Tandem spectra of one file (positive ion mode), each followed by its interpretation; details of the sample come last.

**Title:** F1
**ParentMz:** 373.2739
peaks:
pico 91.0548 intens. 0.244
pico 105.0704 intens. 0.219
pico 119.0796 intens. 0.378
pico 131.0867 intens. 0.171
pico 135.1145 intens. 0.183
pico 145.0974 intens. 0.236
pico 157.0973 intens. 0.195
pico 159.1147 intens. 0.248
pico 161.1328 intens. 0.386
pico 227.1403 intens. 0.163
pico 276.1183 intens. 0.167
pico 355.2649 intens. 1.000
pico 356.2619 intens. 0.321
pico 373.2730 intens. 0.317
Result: The ion is C24H37O3+. Much of the strong signal is not assigned to this ion. Retention 186 s.

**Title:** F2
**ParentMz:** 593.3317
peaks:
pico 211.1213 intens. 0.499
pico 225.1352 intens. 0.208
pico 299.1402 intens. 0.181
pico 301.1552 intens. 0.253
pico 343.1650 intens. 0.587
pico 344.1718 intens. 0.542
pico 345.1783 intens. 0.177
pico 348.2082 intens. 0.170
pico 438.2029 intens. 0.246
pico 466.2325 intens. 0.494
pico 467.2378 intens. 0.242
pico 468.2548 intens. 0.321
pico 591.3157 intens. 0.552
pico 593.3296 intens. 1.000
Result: Best ion formula, uncertain: C33H45N4O6+. Likely class: Tetrapyrroles and derivatives. Retention 183 s.
Assigned peaks: 211.1213 C14H15N2+ | 301.1552 C17H21N2O3+ | 343.1650 C19H23N2O4+ | 344.1718 C19H24N2O4+• | 345.1783 C19H25N2O4+ | 348.2082 C24H28O2+• | 438.2029 C24H28N3O5+ loss of C9H17NO | 466.2325 C26H32N3O5+ loss of C7H13NO | 468.2548 C31H34NO3+ loss of C2H11N3O3 | 593.3296 precursor
Candidates for C33H44N4O6 [M+H]+, with the chance of each: Urobilinogen, CCC1=C(C)C(Cc2[nH]c(Cc3[nH]c(CC4NC(=O)C(C)=C4CC)c(C)c3CCC(=O)O)c(CCC(=O)O)c2C)NC1=O: 0.47 | something else: 0.53

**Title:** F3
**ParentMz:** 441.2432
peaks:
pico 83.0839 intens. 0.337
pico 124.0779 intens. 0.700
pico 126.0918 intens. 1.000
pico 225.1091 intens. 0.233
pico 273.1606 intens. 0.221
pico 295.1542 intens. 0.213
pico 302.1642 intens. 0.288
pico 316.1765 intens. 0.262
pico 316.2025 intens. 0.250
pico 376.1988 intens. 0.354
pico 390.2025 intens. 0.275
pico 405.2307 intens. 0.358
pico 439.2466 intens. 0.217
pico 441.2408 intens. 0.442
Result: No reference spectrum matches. No confident formula. Small ions: 126.0918 C7H12NO+. Retention 186 s.

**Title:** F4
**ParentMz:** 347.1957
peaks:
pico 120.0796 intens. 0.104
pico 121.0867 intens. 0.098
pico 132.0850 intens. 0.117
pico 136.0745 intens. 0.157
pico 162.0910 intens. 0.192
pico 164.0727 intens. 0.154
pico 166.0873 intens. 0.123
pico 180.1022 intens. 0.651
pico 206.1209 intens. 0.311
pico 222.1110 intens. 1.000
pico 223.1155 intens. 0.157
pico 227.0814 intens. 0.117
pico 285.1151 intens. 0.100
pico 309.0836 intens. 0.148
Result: Ion C19H27N2O4+, likely [M+H]+ of C19H26N2O4; structure open. Retention 165 s.
Assigned peaks: 120.0796 C8H10N+ | 136.0745 C8H10NO+ | 162.0910 C10H12NO+ loss of C9H15NO3 | 180.1022 C10H14NO2+ loss of C9H13NO2 | 222.1110 C12H16NO3+ loss of C7H11NO

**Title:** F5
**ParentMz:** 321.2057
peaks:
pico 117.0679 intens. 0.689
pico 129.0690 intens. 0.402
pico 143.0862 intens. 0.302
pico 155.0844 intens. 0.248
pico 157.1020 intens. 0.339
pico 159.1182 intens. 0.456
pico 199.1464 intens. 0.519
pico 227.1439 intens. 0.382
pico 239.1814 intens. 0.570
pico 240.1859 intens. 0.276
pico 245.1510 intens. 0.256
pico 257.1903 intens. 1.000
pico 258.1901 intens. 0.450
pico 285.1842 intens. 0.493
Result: The ion is C19H29O4+. A better scan would help confirm this. Retention 177 s.

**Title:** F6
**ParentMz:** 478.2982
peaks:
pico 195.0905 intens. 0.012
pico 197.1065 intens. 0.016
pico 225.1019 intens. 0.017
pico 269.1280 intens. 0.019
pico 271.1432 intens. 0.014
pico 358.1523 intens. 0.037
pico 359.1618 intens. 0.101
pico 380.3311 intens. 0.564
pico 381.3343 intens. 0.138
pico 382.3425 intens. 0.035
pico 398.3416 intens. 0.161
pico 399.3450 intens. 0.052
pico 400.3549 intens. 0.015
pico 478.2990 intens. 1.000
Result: Best ion formula, uncertain: C27H44NO4S+. Retention 180 s.
Assigned peaks: 380.3311 C27H42N+ loss of H2O4S | 398.3416 C27H44NO+ loss of SO3 | 478.2990 precursor

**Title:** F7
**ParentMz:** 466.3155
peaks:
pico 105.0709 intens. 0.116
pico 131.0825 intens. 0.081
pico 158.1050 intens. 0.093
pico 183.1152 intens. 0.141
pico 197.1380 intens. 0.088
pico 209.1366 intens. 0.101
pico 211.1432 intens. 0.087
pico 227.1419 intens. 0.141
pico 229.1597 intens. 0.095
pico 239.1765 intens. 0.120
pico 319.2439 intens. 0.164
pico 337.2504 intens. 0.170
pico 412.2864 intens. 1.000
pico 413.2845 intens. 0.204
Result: The ion is C26H44NO6+. A better scan would help confirm this. Retention 190 s.

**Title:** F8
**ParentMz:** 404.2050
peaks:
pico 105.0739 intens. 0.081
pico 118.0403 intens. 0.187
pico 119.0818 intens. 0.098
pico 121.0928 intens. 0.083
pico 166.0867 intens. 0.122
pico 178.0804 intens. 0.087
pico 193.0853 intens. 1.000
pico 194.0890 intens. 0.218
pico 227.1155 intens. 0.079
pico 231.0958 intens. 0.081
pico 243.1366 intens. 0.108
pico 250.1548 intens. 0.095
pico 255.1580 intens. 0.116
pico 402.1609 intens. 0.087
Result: Best ion formula, uncertain: C22H30NO6+. Retention 176 s.
Assigned peaks: 118.0403 C8H6O+• | 166.0867 C9H12NO2+ | 193.0853 C11H13O3+ | 243.1366 C16H19O2+ loss of C6H11NO4 | 255.1580 C14H23O4+ loss of C8H7NO2

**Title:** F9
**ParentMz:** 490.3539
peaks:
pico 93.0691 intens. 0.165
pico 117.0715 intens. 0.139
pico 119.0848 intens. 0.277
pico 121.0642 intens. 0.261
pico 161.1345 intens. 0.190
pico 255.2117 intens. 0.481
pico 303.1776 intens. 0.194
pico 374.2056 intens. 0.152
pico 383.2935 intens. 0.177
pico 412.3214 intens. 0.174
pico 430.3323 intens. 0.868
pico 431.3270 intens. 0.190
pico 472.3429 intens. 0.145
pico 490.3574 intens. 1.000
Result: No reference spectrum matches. No confident formula. Neutral losses: H2O to 472.3429, C2H4O2 to 430.3323. Small ions: 119.0848 C9H11+, 93.0691 C7H9+. Retention 187 s.

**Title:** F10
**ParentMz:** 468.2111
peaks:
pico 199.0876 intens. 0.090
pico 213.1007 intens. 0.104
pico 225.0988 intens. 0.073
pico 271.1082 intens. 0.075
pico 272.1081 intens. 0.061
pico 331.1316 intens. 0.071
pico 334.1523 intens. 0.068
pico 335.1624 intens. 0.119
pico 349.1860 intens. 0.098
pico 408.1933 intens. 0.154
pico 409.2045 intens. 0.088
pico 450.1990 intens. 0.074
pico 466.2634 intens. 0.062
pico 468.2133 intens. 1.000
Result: Best ion formula, uncertain: C25H30N3O6+. A better scan would help confirm this. Retention 188 s.
Assigned peaks: 213.1007 C13H13N2O+ | 225.0988 C11H15NO4+• | 271.1082 C15H15N2O3+ loss of C10H15NO3 | 331.1316 C22H19O3+ loss of C3H11N3O3 | 334.1523 C20H20N3O2+ loss of C5H10O4 | 335.1624 C22H23O3+ loss of C3H7N3O3 | 349.1860 C19H27NO5+• | 450.1990 C25H28N3O5+ loss of H2O | 468.2133 precursor

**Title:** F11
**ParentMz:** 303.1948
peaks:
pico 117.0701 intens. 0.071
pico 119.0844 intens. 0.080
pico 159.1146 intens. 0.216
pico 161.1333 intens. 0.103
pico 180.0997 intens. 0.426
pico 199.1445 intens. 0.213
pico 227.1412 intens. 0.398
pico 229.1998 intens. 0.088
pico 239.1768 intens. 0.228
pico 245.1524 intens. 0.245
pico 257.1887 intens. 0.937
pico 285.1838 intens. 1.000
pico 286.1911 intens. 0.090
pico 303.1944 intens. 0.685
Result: The ion is C19H27O3+. A better scan would help confirm this. Retention 177 s.
Assigned peaks: 117.0701 C9H9+ loss of C10H18O3 | 119.0844 C9H11+ loss of C10H16O3 | 227.1412 C16H19O+ loss of C3H8O2 | 245.1524 C16H21O2+ loss of C3H6O | 257.1887 C18H25O+ loss of CH2O2 | 285.1838 C19H25O2+ loss of H2O | 303.1944 precursor

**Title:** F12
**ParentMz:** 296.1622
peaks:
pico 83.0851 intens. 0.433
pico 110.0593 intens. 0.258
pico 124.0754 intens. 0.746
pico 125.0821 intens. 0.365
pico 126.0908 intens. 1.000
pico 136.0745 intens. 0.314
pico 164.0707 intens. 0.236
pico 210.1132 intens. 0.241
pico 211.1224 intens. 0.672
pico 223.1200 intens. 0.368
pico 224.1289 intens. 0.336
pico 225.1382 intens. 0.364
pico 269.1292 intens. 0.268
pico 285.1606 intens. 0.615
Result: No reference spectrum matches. No confident formula. Small ions: 83.0851 C6H11+. Retention 169 s.

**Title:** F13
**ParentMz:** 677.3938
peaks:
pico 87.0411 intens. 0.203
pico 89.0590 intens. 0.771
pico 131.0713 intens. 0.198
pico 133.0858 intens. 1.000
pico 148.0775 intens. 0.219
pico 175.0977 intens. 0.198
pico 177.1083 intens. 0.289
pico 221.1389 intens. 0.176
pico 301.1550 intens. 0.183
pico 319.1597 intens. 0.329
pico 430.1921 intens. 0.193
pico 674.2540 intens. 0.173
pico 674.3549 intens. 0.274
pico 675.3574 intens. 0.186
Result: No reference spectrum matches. No confident formula. Small ions: 133.0858 C6H13O3+, 89.0590 C4H9O2+. Retention 166 s.

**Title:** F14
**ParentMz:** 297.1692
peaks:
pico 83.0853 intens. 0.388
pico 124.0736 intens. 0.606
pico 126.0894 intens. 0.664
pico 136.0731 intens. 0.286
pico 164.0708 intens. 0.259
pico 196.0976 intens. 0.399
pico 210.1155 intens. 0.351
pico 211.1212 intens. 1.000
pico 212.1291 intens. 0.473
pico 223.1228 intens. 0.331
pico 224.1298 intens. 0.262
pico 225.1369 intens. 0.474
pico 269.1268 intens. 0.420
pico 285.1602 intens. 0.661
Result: Ion C17H21N4O+, likely [M+H]+ of C17H20N4O; structure open. A better scan would help confirm this. Retention 170 s.
Assigned peaks: 83.0853 C6H11+ | 124.0736 C5H8N4+• | 136.0731 C6H8N4+• | 196.0976 C13H12N2+• | 210.1155 C14H14N2+• | 211.1212 C14H15N2+ loss of C3H6N2O | 212.1291 C14H16N2+• | 223.1228 C15H15N2+ loss of C2H6N2O | 224.1298 C15H16N2+• | 225.1369 C15H17N2+ loss of C2H4N2O
Candidates for C17H20N4O [M+H]+, with the chance of each: Vapitadine, NC(=O)c1cnc2n1CCc1ccccc1C21CCNCC1: 0.33 | something else: 0.67

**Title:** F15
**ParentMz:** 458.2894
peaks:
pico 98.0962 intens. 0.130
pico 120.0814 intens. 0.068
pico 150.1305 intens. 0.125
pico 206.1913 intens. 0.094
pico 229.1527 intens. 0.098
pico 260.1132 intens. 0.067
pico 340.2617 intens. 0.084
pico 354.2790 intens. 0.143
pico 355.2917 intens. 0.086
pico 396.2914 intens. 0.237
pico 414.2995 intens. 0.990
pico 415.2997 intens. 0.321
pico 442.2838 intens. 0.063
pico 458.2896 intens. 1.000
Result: Best ion formula, uncertain: C27H40NO5+. Retention 167 s.
Assigned peaks: 98.0962 C6H12N+ | 120.0814 C8H10N+ | 340.2617 C23H34NO+ loss of C4H6O4 | 354.2790 C24H36NO+ loss of C3H4O4 | 414.2995 C26H40NO3+ loss of CO2 | 458.2896 precursor

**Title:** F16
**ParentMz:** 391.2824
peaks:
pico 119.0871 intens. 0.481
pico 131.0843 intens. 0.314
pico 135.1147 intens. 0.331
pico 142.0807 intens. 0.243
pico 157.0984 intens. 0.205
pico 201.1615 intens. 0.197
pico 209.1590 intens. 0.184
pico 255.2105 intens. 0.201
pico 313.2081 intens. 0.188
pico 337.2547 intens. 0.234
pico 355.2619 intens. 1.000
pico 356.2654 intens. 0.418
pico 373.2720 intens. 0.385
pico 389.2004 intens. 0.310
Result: Best ion formula, uncertain: C24H39O4+. Much of the strong signal is not assigned to this ion. Retention 186 s.

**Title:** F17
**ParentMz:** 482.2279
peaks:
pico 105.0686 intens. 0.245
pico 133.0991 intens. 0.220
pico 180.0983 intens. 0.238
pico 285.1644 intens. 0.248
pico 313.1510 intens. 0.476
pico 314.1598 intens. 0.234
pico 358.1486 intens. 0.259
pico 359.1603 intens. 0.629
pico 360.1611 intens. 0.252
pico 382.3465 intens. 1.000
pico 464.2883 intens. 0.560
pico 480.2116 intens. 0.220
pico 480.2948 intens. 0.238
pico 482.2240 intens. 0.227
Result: Ion C26H32N3O6+, likely [M+H]+ of C26H31N3O6; structure open. Likely class: Tetrapyrroles and derivatives. A better scan would help confirm this. Retention 182 s.
Assigned peaks: 105.0686 C8H9+ | 285.1644 C22H21+ loss of C4H11N3O6 | 313.1510 C15H23NO6+• | 314.1598 C15H24NO6+ loss of C11H8N2 | 359.1603 C19H23N2O5+ loss of C7H9NO | 482.2240 precursor

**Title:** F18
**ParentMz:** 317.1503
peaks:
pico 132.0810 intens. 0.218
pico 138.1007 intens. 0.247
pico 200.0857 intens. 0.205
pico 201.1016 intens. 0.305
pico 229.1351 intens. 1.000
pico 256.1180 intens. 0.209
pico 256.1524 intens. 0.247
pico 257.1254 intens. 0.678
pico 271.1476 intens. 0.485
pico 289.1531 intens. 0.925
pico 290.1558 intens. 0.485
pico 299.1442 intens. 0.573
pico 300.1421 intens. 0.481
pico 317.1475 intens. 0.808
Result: Best ion formula, uncertain: C17H21N2O4+. Retention 184 s.

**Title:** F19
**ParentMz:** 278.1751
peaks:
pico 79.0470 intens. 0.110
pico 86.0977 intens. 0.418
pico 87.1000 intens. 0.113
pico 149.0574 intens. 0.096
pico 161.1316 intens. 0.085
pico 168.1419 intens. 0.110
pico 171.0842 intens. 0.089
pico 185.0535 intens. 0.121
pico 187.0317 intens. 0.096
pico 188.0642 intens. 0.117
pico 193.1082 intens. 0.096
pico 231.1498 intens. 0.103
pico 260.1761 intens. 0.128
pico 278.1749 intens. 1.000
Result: Ion C16H24NO3+, likely [M+H]+ of C16H23NO3; structure open. Retention 181 s.

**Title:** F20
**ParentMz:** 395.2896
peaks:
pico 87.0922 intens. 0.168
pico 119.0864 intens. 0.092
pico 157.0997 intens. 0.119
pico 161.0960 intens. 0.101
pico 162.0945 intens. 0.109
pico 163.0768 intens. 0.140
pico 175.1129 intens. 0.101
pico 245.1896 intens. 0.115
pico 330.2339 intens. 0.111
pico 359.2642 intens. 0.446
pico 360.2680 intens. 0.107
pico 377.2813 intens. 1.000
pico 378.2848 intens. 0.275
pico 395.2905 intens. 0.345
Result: Best ion formula, uncertain: C22H39N2O4+. A better scan would help confirm this. Retention 189 s.

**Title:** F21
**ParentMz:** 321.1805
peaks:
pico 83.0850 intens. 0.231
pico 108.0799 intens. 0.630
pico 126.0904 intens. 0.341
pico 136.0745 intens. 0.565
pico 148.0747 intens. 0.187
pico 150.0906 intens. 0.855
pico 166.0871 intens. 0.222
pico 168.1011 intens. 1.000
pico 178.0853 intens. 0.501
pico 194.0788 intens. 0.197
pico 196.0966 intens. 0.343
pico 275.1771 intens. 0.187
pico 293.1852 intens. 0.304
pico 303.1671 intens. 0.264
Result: Ion C17H25N2O4+, likely [M+H]+ of C17H24N2O4; structure open. A better scan would help confirm this. Retention 169 s.
Assigned peaks: 83.0850 C6H11+ | 108.0799 C7H10N+ | 126.0904 C7H12NO+ loss of C10H13NO3 | 136.0745 C8H10NO+ loss of C9H15NO3 | 148.0747 C9H10NO+ loss of C8H15NO3 | 150.0906 C9H12NO+ loss of C8H13NO3 | 168.1011 C9H14NO2+ loss of C8H11NO2 | 178.0853 C10H12NO2+ loss of C7H13NO2 | 196.0966 C10H14NO3+ loss of C7H11NO | 293.1852 C16H25N2O3+ loss of CO

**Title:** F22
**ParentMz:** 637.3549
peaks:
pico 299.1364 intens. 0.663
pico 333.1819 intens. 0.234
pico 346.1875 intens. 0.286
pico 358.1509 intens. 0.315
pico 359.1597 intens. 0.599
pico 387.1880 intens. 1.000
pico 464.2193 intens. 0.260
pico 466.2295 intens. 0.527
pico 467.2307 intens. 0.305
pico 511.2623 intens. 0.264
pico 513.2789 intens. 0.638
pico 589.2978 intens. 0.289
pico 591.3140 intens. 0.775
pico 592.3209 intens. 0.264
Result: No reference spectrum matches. No confident formula. Neutral losses: C2H6O to 591.3140. Retention 176 s.

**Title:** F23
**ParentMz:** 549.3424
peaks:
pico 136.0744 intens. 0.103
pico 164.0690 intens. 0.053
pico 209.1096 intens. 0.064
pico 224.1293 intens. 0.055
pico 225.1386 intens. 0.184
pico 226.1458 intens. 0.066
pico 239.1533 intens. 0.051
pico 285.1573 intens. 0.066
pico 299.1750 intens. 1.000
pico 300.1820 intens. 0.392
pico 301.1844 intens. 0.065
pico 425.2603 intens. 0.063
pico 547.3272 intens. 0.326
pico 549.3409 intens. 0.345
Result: Ion C32H45N4O4+, likely [M+H]+ of C32H44N4O4; structure open. Likely class: Tetrapyrroles and derivatives. A better scan would help confirm this. Retention 183 s.
Assigned peaks: 136.0744 C8H10NO+ | 225.1386 C15H17N2+ | 239.1533 C16H19N2+ | 285.1573 C17H21N2O2+ | 299.1750 C18H23N2O2+ | 300.1820 C18H24N2O2+• | 549.3409 precursor

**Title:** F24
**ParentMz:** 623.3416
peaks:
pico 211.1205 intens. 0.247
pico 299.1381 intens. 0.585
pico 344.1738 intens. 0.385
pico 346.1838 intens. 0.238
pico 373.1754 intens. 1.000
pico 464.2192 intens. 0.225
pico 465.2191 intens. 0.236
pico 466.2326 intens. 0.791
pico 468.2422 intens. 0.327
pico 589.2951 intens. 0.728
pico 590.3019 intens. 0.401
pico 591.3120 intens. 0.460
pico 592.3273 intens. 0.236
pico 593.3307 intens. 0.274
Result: Ion C34H47N4O7+, likely [M+H]+ of C34H46N4O7; structure open. A better scan would help confirm this. Retention 175 s.
Assigned peaks: 211.1205 C11H17NO3+• | 299.1381 C17H19N2O3+ | 344.1738 C22H22N3O+ | 346.1838 C16H28NO7+ | 373.1754 C20H25N2O5+ | 466.2326 C26H32N3O5+ loss of C8H15NO2 | 591.3120 C33H43N4O6+ loss of CH4O | 592.3273 C33H44N4O6+• | 593.3307 C33H45N4O6+ loss of CH2O

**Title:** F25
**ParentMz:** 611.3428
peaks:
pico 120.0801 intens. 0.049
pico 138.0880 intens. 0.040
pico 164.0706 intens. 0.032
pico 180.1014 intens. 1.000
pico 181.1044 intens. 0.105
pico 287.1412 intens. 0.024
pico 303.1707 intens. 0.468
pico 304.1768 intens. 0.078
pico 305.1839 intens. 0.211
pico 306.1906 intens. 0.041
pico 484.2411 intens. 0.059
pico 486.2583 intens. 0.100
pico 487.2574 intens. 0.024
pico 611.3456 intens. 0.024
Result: Ion C33H47N4O7+, likely [M+H]+ of C33H46N4O7; structure open. Retention 183 s.
Assigned peaks: 120.0801 C8H10N+ | 180.1014 C10H14NO2+ | 303.1707 C17H23N2O3+ | 305.1839 C17H25N2O3+ | 306.1906 C14H28NO6+ | 484.2411 C26H34N3O6+ loss of C7H13NO | 486.2583 C26H36N3O6+ loss of C7H11NO | 611.3456 precursor

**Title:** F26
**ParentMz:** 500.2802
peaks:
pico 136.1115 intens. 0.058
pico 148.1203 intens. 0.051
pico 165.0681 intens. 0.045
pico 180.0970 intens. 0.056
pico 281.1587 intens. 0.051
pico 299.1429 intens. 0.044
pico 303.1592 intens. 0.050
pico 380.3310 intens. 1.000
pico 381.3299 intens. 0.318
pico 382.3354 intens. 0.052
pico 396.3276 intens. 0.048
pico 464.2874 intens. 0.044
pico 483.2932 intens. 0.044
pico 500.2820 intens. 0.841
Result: Best ion formula, uncertain: C27H43NNaO4S+. Another ion of the same compound would help confirm this. Retention 180 s.

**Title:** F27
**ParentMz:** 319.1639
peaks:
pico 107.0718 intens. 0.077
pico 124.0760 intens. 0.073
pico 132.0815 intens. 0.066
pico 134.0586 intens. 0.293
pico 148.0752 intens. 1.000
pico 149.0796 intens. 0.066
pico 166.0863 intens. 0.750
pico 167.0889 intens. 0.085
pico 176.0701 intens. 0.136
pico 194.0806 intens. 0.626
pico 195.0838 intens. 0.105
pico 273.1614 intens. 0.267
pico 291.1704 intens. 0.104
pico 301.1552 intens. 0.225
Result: Ion C17H23N2O4+, likely [M+H]+ of C17H22N2O4; structure open. Retention 165 s.
Assigned peaks: 124.0760 C7H10NO+ loss of C10H13NO3 | 134.0586 C8H8NO+ loss of C9H15NO3 | 148.0752 C9H10NO+ loss of C8H13NO3 | 166.0863 C9H12NO2+ loss of C8H11NO2 | 176.0701 C10H10NO2+ loss of C7H13NO2 | 194.0806 C10H12NO3+ loss of C7H11NO | 291.1704 C16H23N2O3+ loss of CO | 301.1552 C17H21N2O3+ loss of H2O

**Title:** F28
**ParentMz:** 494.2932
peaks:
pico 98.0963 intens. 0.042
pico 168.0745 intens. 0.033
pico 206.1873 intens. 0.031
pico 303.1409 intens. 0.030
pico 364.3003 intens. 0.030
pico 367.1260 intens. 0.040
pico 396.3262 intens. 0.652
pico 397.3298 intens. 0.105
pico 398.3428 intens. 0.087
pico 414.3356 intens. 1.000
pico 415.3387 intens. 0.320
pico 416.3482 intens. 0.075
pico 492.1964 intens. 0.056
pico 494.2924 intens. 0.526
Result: Ion C27H44NO5S+, likely [M+H]+ of C27H43NO5S; structure open. Retention 175 s.
Assigned peaks: 98.0963 C6H12N+ | 396.3262 C27H42NO+ loss of H2O4S | 398.3428 C27H44NO+ loss of O4S | 414.3356 C27H44NO2+ loss of SO3 | 494.2924 precursor

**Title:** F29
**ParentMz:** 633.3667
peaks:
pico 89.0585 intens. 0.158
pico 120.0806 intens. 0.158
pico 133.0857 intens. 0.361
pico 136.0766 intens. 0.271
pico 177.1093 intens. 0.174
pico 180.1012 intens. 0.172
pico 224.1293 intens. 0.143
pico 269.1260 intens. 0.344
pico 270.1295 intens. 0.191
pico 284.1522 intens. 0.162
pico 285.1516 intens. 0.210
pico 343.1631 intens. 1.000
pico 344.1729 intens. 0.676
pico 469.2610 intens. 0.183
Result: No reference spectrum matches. No confident formula. Small ions: 120.0806 C8H10N+, 89.0585 C4H9O2+. Retention 165 s.

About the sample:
Organism: Homo sapiens
MS platform: maXis
Study design: Fecal samples from a twin cohort were analysed by untargeted LC-MS to find non-invasive biomarkers of disease severity in non-alcoholic fatty liver disease. Healthy participants are compared with people with liver cirrhosis.
Sample metadata: clinical group: healthy; material: feces; method: reverse phase C18, ESI positive, maXis II; extract: methanol-water (1:1)
Study: twin study
Accession: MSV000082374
